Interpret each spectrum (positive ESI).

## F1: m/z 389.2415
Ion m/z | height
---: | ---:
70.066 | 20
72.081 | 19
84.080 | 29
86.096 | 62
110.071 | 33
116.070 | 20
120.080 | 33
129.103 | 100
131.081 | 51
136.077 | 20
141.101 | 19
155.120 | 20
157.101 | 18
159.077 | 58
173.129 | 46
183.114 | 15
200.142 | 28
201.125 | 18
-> Small ions: 116.070 C5H10NO2+, 86.096 C5H12N+, 84.080 C5H10N+, 72.081 C4H10N+, 70.066 C4H8N+. Formula candidates: C22H33N2O4+ (score 0.12, explains 96%). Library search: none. It comes off at 3.1 min.

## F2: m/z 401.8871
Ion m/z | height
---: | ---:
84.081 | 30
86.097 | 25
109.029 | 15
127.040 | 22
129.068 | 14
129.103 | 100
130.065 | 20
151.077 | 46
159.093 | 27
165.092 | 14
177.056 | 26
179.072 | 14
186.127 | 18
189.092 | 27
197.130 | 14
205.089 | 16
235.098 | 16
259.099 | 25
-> Small ions: 86.097 C5H12N+, 84.081 C5H10N+. No formula scored well. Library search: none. It comes off at 3.1 min.

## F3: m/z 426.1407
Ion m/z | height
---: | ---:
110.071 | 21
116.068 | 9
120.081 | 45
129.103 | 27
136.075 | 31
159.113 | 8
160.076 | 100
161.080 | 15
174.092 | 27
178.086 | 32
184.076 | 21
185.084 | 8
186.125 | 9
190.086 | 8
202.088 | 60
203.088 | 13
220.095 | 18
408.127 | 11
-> Losses from the precursor: H2O to 408.127. No formula scored well. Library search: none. It comes off at 2.8 min.

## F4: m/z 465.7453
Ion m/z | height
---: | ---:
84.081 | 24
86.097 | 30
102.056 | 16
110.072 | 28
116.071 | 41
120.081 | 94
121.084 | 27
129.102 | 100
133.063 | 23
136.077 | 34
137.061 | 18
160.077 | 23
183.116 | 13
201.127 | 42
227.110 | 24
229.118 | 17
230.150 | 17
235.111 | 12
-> Small ions: 116.071 C5H10NO2+, 102.056 C4H8NO2+, 86.097 C5H12N+, 84.081 C5H10N+. No formula scored well. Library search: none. It comes off at 3.1 min.

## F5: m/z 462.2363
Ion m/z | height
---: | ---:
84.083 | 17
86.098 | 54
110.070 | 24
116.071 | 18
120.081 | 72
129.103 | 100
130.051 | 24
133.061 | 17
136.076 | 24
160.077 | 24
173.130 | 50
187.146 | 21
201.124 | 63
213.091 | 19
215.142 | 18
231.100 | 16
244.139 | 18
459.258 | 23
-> Small ions: 116.071 C5H10NO2+, 86.098 C5H12N+, 84.083 C5H10N+. No formula scored well. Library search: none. It comes off at 3.1 min.

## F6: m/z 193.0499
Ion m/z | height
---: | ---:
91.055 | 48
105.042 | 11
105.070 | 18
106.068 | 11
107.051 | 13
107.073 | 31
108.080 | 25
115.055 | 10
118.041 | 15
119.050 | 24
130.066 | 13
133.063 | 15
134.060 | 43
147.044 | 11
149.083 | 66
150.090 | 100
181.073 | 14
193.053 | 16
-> Likely formula C10H8O4 ([M+H]+, ion C10H9O4+). It comes off at 2.7 min.

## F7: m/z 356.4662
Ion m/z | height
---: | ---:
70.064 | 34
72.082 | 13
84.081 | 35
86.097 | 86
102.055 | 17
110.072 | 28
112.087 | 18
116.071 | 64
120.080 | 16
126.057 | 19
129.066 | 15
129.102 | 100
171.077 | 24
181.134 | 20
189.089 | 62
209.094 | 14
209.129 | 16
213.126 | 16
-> Small ions: 116.071 C5H10NO2+, 102.055 C4H8NO2+, 86.097 C5H12N+, 84.081 C5H10N+, 72.082 C4H10N+, 70.064 C4H8N+. No formula scored well. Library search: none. It comes off at 3.0 min.

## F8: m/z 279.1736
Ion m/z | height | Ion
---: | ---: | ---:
69.071 | 5 | C5H9+
86.097 | 100 | C5H12N+
87.100 | 5 | 
103.056 | 2 | 
110.073 | 1 | 
120.082 | 53 | C8H10N+
121.085 | 4 | 
131.051 | 2 | 
146.061 | 1 | 
149.062 | 2 | 
166.087 | 11 | C9H12NO2+
184.072 | 1 | 
-> Tentative composition C15H23N2O3+. A better scan would help confirm this. It comes off at 3.3 min.

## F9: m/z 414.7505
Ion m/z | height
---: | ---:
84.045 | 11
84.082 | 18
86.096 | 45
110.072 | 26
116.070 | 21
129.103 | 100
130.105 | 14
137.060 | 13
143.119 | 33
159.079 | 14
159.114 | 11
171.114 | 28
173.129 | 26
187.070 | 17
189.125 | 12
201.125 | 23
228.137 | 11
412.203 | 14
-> Small ions: 116.070 C5H10NO2+, 86.096 C5H12N+, 84.082 C5H10N+, 84.045 C4H6NO+. No formula scored well. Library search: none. It comes off at 3.0 min.

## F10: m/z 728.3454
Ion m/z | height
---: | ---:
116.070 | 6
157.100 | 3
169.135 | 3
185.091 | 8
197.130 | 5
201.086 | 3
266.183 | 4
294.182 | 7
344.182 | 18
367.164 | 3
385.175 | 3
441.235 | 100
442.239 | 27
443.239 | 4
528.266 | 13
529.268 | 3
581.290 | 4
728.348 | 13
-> Small ions: 116.070 C5H10NO2+. No formula scored well. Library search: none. It comes off at 2.4 min.

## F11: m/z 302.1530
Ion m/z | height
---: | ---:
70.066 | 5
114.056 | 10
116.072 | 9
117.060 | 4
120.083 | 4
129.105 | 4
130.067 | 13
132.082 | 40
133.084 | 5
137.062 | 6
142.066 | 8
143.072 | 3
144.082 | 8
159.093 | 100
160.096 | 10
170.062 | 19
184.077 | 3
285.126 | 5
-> [M+H]+ of C16H19N3O3; probably trp-pro, NC(Cc1c[nH]c2ccccc12)C(=O)N1CCCC1C(=O)O or a near isomer. Much of the strong signal is not assigned to this ion. It comes off at 3.3 min.

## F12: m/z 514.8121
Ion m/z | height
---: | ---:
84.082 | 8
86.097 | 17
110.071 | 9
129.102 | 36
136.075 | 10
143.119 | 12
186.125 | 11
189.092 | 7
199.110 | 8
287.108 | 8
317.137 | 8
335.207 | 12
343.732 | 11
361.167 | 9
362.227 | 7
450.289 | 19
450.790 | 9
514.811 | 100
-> Small ions: 86.097 C5H12N+, 84.082 C5H10N+. No formula scored well. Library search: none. It comes off at 3.1 min.

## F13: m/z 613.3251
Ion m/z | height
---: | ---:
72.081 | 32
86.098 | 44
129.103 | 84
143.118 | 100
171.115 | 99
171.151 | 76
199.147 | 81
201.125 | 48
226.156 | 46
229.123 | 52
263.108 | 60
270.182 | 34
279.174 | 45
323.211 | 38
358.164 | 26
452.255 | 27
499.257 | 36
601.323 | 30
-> Small ions: 86.098 C5H12N+, 72.081 C4H10N+. No formula scored well. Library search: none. It comes off at 3.3 min.

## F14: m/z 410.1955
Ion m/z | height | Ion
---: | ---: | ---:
84.081 | 5 | C5H10N+
86.097 | 21 | C5H12N+
88.039 | 4 | C3H6NO2+
110.071 | 6 | C5H8N3+
120.082 | 5 | C8H10N+
123.046 | 4 | 
129.103 | 16 | C6H13N2O+
136.077 | 27 | C8H10NO+
138.092 | 4 | 
141.102 | 14 | C7H13N2O+
143.116 | 4 | C7H15N2O+
156.102 | 22 | C8H14NO2+
165.054 | 12 | C9H9O3+
182.082 | 9 | C9H12NO3+
183.114 | 8 | C9H15N2O2+
184.099 | 6 | 
201.125 | 100 | 
202.128 | 10 | 
-> Likely formula C19H27N3O7 ([M+H]+, ion C19H28N3O7+). Likely class: Polypeptides. It comes off at 3.0 min.
Possible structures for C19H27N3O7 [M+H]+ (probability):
  Asp-Leu-Tyr, CC(C)CC(NC(=O)C(N)CC(=O)O)C(=O)NC(Cc1ccc(O)cc1)C(=O)O: 0.30
  Asp-Ile-Tyr, CCC(C)C(NC(=O)C(N)CC(=O)O)C(=O)NC(Cc1ccc(O)cc1)C(=O)O: 0.07
  other: 0.63

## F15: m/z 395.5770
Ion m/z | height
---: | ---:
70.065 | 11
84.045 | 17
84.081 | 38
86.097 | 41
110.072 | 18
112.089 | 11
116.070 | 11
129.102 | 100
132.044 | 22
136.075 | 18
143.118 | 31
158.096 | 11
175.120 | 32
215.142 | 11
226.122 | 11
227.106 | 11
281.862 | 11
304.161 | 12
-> Small ions: 116.070 C5H10NO2+, 86.097 C5H12N+, 84.081 C5H10N+, 84.045 C4H6NO+, 70.065 C4H8N+. No formula scored well. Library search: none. It comes off at 3.0 min.

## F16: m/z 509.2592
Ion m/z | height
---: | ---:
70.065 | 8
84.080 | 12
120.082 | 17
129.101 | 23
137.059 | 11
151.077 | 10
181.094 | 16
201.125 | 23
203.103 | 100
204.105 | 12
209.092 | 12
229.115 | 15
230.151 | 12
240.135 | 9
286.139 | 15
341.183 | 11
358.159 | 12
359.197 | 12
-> Small ions: 84.080 C5H10N+, 70.065 C4H8N+. No formula scored well. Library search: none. It comes off at 2.4 min.

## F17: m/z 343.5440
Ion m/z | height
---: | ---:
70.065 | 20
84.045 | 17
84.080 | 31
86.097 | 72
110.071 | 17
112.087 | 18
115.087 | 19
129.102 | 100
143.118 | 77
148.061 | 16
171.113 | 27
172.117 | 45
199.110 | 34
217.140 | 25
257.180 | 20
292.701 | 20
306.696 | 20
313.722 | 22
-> Small ions: 115.087 C5H11N2O+, 86.097 C5H12N+, 84.080 C5H10N+, 84.045 C4H6NO+, 70.065 C4H8N+. No formula scored well. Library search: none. It comes off at 3.1 min.

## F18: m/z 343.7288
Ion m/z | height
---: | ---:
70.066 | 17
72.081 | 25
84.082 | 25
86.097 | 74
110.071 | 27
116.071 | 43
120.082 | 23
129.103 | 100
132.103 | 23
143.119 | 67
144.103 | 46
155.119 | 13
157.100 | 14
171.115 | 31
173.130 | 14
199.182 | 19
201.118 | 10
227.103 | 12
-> Small ions: 116.071 C5H10NO2+, 86.097 C5H12N+, 84.082 C5H10N+, 72.081 C4H10N+, 70.066 C4H8N+. No formula scored well. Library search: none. It comes off at 3.2 min.

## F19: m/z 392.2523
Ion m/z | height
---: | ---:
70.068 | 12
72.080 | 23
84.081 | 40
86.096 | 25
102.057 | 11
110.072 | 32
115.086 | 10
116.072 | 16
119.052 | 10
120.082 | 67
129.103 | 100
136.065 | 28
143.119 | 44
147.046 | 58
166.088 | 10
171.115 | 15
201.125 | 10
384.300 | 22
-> Small ions: 115.086 C5H11N2O+, 86.096 C5H12N+, 84.081 C5H10N+, 72.080 C4H10N+. No formula scored well. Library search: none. It comes off at 3.3 min.

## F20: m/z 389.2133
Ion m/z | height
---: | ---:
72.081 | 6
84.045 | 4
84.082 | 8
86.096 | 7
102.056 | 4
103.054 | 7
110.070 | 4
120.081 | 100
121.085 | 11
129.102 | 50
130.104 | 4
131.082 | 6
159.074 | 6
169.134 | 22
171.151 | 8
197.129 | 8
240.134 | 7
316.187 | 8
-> Small ions: 86.096 C5H12N+, 84.082 C5H10N+, 72.081 C4H10N+. No formula scored well. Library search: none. It comes off at 2.9 min.

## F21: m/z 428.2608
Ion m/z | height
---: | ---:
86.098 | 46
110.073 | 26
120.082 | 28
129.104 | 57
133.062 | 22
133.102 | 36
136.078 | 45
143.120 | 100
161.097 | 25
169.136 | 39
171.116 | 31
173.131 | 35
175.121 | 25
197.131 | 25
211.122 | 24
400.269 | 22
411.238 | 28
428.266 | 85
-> Small ions: 86.098 C5H12N+. No formula scored well. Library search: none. It comes off at 3.3 min.

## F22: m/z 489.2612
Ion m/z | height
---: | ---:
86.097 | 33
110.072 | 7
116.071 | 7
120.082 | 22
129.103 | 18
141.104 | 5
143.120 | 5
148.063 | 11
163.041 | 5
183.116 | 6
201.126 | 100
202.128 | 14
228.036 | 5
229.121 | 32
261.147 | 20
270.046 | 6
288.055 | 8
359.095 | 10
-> Small ions: 141.104 C7H13N2O+, 116.071 C5H10NO2+, 86.097 C5H12N+. No formula scored well. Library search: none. It comes off at 3.3 min.

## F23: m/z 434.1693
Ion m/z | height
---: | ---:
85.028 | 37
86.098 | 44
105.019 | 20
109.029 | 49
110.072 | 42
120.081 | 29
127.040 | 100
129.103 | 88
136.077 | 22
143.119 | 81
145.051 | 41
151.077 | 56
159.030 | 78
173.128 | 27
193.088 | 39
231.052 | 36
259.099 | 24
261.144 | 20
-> Small ions: 86.098 C5H12N+. Formula candidates: C24H24N3O5+ (score 0.09, explains 100%). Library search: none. It comes off at 3.1 min.

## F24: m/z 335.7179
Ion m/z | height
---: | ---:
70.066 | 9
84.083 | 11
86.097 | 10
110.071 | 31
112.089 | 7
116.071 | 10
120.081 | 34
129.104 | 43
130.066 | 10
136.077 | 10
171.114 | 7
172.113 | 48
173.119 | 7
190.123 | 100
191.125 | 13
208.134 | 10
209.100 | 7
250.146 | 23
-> Small ions: 129.104 C6H13N2O+, 116.071 C5H10NO2+, 86.097 C5H12N+, 84.083 C5H10N+, 70.066 C4H8N+. No formula scored well. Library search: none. It comes off at 3.1 min.

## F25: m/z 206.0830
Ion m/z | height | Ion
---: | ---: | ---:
84.083 | 3 | 
91.054 | 12 | C7H7+
93.071 | 8 | C7H9+
95.050 | 2 | 
103.054 | 48 | C8H7+
104.059 | 5 | 
105.045 | 5 | 
105.069 | 5 | C8H9+
118.067 | 27 | C8H8N+ (piece *c1c[nH]c2ccccc12)
119.055 | 3 | 
119.074 | 4 | 
120.081 | 100 | C8H10N+ (loss of C3H2O3)
121.086 | 8 | 
128.050 | 15 | C9H6N+ (loss of C2H6O3)
129.104 | 3 | 
146.060 | 18 | C9H8NO+ (loss of C2H4O2)
-> Likely Indolelactic acid, O=C(O)C(O)Cc1c[nH]c2ccccc12 (C11H11NO3, [M+H]+). Likely class: Indoles and derivatives. A better scan would help confirm this. It comes off at 3.2 min.
Possible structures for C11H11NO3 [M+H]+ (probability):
  Indolelactic acid, O=C(O)C(O)Cc1c[nH]c2ccccc12: 0.73
  other: 0.27

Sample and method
Source given for the study: food metagenome
MS platform: maXis
Sample: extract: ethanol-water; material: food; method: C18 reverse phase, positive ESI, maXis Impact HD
Dataset: GFOP - Food - Plate1-26;28
MassIVE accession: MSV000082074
